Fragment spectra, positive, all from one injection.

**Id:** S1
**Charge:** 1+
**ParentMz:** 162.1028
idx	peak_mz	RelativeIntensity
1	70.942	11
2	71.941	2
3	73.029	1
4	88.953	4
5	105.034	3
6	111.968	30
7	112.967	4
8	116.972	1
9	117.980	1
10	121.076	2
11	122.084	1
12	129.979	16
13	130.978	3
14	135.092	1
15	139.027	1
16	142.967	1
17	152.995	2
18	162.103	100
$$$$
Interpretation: Best ion formula, uncertain: C9H12N3+. Eluted at 614 s.

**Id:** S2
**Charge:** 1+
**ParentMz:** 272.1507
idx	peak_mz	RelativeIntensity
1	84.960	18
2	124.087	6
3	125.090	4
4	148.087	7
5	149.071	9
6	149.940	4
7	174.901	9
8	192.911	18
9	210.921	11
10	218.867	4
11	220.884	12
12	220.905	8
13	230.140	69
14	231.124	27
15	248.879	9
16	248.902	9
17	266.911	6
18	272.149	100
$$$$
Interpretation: Reads as inorganic or metal-containing ion. This scan alone may not settle the call. Estimated probability 0.78. Eluted at 615 s.

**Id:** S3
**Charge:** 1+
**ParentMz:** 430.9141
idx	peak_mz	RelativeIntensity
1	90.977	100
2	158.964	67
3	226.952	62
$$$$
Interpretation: Likely salt cluster ion: C6H6O12Na7+. Estimated probability 0.84. Eluted at 614 s.

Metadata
Organism or sample type: Homo sapiens
Mass spectrometer: Q Exactive
Clinical group: Staphylococcus aureus device infection
Material: skin swab
Treatment: bacteriophage therapy with antibiotics
Extract: ethanol-water (1:1)
Time: day 33
Method: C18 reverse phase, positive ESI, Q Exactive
Title: Bacteriophage
Repository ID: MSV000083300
